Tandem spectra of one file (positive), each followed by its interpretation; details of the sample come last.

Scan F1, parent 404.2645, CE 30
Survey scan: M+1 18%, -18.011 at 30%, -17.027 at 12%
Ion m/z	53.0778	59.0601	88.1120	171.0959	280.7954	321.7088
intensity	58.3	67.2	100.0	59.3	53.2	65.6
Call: Ion formula probably C20H38NO7+. This scan alone may not settle the call. Much of the strong signal is not assigned to this ion. Observed at 2 s.

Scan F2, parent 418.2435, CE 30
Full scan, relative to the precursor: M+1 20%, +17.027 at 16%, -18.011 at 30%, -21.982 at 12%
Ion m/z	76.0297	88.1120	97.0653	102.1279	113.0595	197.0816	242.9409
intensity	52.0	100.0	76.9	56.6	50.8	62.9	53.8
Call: Ion formula probably C20H36NO8+. This ion alone may not settle the call. (p = 0.79). Observed at 3 s.
Assigned peaks: 76.0297 C6H4+•; 88.1120 C5H14N+; 97.0653 C6H9O+; 102.1279 C6H16N+; 113.0595 C6H9O2+

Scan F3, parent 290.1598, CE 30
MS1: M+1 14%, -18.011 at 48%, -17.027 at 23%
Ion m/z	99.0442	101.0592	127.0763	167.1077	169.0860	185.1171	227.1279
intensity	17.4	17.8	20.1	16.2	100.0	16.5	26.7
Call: C13H24NO6+; most likely C13H20O6 as [M+NH4]+. No structure assigned. (p = 0.85). Observed at 2 s.
Assigned peaks: 99.0442 C5H7O2+ (C8H17NO4 lost); 101.0592 C5H9O2+ (C8H15NO4 lost); 169.0860 C9H13O3+ (C4H11NO3 lost); 185.1171 C10H17O3+ (C3H7NO3 lost); 227.1279 C12H19O4+ (CH5NO2 lost)

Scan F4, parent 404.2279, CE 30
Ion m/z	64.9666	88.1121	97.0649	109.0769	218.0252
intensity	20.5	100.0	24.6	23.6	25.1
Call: Low-mass fragments fit 97.0649 C6H9O+, 88.1121 C5H14N+. No confident formula. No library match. The spectrum may be mixed. Observed at 3 s.

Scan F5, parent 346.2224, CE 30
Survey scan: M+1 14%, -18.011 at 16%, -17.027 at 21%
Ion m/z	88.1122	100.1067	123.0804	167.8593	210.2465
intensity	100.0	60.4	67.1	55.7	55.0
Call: Ion formula probably C17H32NO6+. This scan alone may not settle the call. Much of the strong signal is not assigned to this ion. Observed at 2 s.

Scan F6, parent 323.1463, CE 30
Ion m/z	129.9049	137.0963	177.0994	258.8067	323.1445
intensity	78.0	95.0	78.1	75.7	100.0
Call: Ion formula probably C15H24NaO6+. This ion alone may not settle the call. Much of the strong signal is not assigned to this ion. The spectrum may be mixed. Observed at 5 s.

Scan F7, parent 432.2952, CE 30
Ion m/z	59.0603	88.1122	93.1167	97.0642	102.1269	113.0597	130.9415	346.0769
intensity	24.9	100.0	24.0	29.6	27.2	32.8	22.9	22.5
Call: Ion formula probably C22H42NO7+. This scan alone may not settle the call. (p = 0.87) The spectrum may be mixed. Observed at 4 s.
Assigned peaks: 88.1122 C5H14N+; 97.0642 C6H9O+; 102.1269 C6H16N+; 113.0597 C6H9O2+

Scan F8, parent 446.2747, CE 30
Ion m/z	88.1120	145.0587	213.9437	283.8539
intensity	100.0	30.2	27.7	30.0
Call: Ion formula probably C22H40NO8+. This scan alone may not settle the call. (p = 0.84) The spectrum may be mixed. Observed at 3 s.

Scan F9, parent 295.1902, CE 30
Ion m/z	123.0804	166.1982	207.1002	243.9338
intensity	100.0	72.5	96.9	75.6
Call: Ion formula probably C17H27O4+. This scan alone may not settle the call. The spectrum may be mixed. Observed at 5 s.

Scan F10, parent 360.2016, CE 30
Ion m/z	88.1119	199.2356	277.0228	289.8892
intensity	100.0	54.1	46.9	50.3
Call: Ion formula probably C17H30NO7+. This scan alone may not settle the call. Much of the strong signal is not assigned to this ion. The spectrum may be mixed. Observed at 4 s.

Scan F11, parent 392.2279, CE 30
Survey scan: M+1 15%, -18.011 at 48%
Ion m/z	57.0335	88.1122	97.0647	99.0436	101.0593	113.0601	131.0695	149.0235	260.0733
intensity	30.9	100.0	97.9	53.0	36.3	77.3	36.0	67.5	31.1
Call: Ion formula probably C18H34NO8+. (p = 0.74). Observed at 2 s.
Assigned peaks: 57.0335 C3H5O+; 88.1122 C5H14N+; 97.0647 C6H9O+; 99.0436 C5H7O2+; 101.0593 C5H9O2+; 113.0601 C6H9O2+; 131.0695 C6H11O3+; 149.0235 C8H5O3+

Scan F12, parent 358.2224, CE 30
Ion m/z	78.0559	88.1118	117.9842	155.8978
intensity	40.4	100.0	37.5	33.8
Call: Ion formula probably C18H32NO6+. This scan alone may not settle the call. The spectrum may be mixed. Observed at 4 s.

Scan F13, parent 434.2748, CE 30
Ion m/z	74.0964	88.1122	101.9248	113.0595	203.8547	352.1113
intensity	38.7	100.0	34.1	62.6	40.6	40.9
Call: Ion formula probably C21H40NO8+. This scan alone may not settle the call. (p = 0.80) The spectrum may be mixed. Observed at 3 s.
Assigned peaks: 74.0964 C4H12N+; 88.1122 C5H14N+; 113.0595 C6H9O2+

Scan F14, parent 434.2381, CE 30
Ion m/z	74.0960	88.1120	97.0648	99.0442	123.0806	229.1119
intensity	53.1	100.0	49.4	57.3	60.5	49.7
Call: Ion formula probably C20H36NO9+. (p = 0.51) The spectrum may be mixed. Observed at 4 s.
Assigned peaks: 74.0960 C4H12N+; 88.1120 C5H14N+; 97.0648 C6H9O+; 99.0442 C5H7O2+; 123.0806 C8H11O+

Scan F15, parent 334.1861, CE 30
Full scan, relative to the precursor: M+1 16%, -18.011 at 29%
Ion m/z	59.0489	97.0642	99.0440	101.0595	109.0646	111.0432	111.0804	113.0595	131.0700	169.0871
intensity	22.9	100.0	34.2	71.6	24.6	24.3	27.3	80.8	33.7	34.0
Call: C15H28NO7+; most likely C15H24O7 as [M+NH4]+. No structure assigned. (p = 0.79). Observed at 2 s.
Assigned peaks: 59.0489 C3H7O+; 97.0642 C6H9O+; 99.0440 C5H7O2+; 101.0595 C5H9O2+; 109.0646 C7H9O+; 111.0432 C6H7O2+; 111.0804 C7H11O+; 113.0595 C6H9O2+; 131.0700 C6H11O3+

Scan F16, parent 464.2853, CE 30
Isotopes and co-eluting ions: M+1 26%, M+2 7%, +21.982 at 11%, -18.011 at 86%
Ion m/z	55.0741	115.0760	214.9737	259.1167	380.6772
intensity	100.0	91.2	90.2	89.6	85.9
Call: Ion formula probably C22H42NO9+. This ion alone may not settle the call. Much of the strong signal is not assigned to this ion. Observed at 3 s.

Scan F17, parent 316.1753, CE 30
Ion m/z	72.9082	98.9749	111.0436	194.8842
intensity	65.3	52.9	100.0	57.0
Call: Composition C15H26NO6+; not identified further. This scan alone may not settle the call. Much of the strong signal is not assigned to this ion. The spectrum may be mixed. Observed at 4 s.

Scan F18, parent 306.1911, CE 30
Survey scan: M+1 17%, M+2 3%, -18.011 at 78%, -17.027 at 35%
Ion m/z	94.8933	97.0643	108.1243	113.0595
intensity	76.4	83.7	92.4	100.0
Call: Ion formula probably C14H28NO6+. (p = 0.58). Observed at 2 s.
Assigned peaks: 97.0643 C6H9O+; 113.0595 C6H9O2+ (C8H19NO4 lost)

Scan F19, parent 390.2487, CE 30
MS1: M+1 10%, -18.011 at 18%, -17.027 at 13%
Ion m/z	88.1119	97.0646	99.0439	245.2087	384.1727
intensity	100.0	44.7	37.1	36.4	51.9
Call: Ion formula probably C19H36NO7+. This scan alone may not settle the call. (p = 0.83). Observed at 2 s.
Assigned peaks: 88.1119 C5H14N+; 97.0646 C6H9O+; 99.0439 C5H7O2+

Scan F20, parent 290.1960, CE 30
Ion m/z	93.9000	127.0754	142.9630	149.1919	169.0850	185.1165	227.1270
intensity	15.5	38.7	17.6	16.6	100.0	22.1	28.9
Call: C14H28NO5+; most likely C14H24O5 as [M+NH4]+. No structure assigned. Much of the strong signal is not assigned to this ion. The spectrum may be mixed. Observed at 4 s.

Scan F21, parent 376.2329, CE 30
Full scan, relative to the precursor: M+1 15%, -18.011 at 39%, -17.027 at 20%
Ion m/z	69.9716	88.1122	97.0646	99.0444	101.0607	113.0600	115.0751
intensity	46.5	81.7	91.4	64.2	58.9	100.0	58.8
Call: Ion formula probably C18H34NO7+. This scan alone may not settle the call. (p = 0.69). Observed at 2 s.
Assigned peaks: 88.1122 C5H14N+; 97.0646 C6H9O+; 99.0444 C5H7O2+; 113.0600 C6H9O2+; 115.0751 C6H11O2+

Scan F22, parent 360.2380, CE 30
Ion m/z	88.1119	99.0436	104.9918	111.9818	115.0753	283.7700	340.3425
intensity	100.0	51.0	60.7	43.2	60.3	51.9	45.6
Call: Ion formula probably C18H34NO6+. (p = 0.56) The spectrum may be mixed. Observed at 3 s.
Assigned peaks: 88.1119 C5H14N+; 99.0436 C5H7O2+; 115.0753 C6H11O2+

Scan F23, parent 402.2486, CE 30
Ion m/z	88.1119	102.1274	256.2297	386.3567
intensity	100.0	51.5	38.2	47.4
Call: Ion formula probably C20H36NO7+. This ion alone may not settle the call. (p = 0.69) The spectrum may be mixed. Observed at 3 s.
Assigned peaks: 88.1119 C5H14N+; 102.1274 C6H16N+

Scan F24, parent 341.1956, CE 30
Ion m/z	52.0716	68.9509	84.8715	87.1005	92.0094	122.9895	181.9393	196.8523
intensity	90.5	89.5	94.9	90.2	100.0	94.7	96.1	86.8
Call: Ion formula probably C18H29O6+. This scan alone may not settle the call. Much of the strong signal is not assigned to this ion. The spectrum may be mixed. Observed at 4 s.

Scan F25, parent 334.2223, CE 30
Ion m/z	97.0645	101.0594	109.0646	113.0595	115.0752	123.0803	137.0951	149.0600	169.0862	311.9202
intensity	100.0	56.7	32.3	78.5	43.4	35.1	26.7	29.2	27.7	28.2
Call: C16H32NO6+; most likely C16H28O6 as [M+NH4]+. No structure assigned. (p = 0.70) The spectrum may be mixed. Observed at 2 s.
Assigned peaks: 97.0645 C6H9O+; 101.0594 C5H9O2+; 109.0646 C7H9O+; 113.0595 C6H9O2+; 115.0752 C6H11O2+; 123.0803 C8H11O+; 137.0951 C9H13O+ (C7H19NO5 lost); 149.0600 C9H9O2+ (C7H23NO4 lost); 169.0862 C9H13O3+ (C7H19NO3 lost)

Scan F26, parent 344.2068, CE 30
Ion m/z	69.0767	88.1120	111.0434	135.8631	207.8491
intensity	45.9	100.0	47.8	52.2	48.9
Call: Ion formula probably C17H30NO6+. This scan alone may not settle the call. (p = 0.83) The spectrum may be mixed. Observed at 3 s.
Assigned peaks: 88.1120 C5H14N+; 111.0434 C6H7O2+

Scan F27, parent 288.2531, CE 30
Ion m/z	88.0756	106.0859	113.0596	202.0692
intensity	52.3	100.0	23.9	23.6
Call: [M+H]+ of C16H33NO3; a weak lead is Lauryl diethanolamide, CCCCCCCCCCCC(=O)N(CCO)CCO or something close to it. (p = 0.64) The spectrum may be mixed. Observed at 5 s.
Assigned peaks: 88.0756 C4H10NO+; 106.0859 C4H12NO2+ (C12H22O lost); 113.0596 C6H9O2+ (C10H25NO lost)
Possible structures for C16H33NO3 [M+H]+ (probability): Lauryl diethanolamide, CCCCCCCCCCCC(=O)N(CCO)CCO, p=32%; not listed, p=68%

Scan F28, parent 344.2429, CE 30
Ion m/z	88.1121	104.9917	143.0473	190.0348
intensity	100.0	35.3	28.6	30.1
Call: Ion formula probably C18H34NO5+. This scan alone may not settle the call. (p = 0.89) The spectrum may be mixed. Observed at 5 s.
Assigned peaks: 88.1121 C5H14N+

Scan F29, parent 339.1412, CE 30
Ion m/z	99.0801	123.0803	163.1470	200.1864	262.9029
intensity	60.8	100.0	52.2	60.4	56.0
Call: Ion formula probably C15H24NaO7+. This scan alone may not settle the call. (p = 0.71) The spectrum may be mixed. Observed at 6 s.
Assigned peaks: 99.0801 C6H11O+; 123.0803 C8H11O+; 163.1470 C12H19+ (C3H5NaO7 lost)

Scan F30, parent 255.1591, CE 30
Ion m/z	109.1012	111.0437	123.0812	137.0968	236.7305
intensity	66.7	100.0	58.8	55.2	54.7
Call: Ion formula probably C14H23O4+. (p = 0.85) The spectrum may be mixed. Observed at 3 s.
Assigned peaks: 109.1012 C8H13+ (C6H10O4 lost); 111.0437 C6H7O2+ (C8H16O2 lost); 123.0812 C8H11O+ (C6H12O3 lost); 137.0968 C9H13O+ (C5H10O3 lost)

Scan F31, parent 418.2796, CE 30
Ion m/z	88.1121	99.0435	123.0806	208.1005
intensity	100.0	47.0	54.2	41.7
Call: Ion formula probably C21H40NO7+. This scan alone may not settle the call. (p = 0.69) The spectrum may be mixed. Observed at 5 s.
Assigned peaks: 88.1121 C5H14N+; 99.0435 C5H7O2+; 123.0806 C8H11O+

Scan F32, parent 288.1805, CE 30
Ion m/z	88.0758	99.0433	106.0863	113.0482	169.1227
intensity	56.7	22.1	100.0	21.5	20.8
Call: Ion formula probably C14H26NO5+. (p = 0.88) The spectrum may be mixed. Observed at 3 s.
Assigned peaks: 88.0758 C4H10NO+; 99.0433 C5H7O2+ (C9H19NO3 lost); 106.0863 C4H12NO2+ (C10H14O3 lost); 169.1227 C10H17O2+ (C4H9NO3 lost)

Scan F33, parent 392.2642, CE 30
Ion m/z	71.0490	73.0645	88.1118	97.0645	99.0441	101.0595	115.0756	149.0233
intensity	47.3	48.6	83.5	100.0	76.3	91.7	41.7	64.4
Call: Ion formula probably C19H38NO7+. (p = 0.51) The spectrum may be mixed. Observed at 3 s.
Assigned peaks: 71.0490 C4H7O+; 73.0645 C4H9O+; 88.1118 C5H14N+; 97.0645 C6H9O+; 99.0441 C5H7O2+; 101.0595 C5H9O2+; 115.0756 C6H11O2+; 149.0233 C8H5O3+

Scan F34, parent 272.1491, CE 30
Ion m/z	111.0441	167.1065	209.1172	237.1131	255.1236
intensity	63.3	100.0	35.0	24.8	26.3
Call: Ion formula probably C13H22NO5+. (p = 0.83) The spectrum may be mixed. Observed at 5 s.
Assigned peaks: 111.0441 C6H7O2+ (C7H15NO3 lost); 167.1065 C10H15O2+ (C3H7NO3 lost); 209.1172 C12H17O3+ (CH5NO2 lost)

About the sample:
Organism or sample type: Caenorhabditis elegans
MS platform: Thermo Orbitrap ID-X Tribrid
Study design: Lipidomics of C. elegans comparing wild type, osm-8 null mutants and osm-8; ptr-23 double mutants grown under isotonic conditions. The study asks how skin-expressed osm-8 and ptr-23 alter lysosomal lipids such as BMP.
This injection: medium: NGM plates with OP50, 51 mM NaCl; material: whole worms (day 1 adults); genotype: wild type; method: positive mode lipidomics, C18; time: day 1 adult
Title: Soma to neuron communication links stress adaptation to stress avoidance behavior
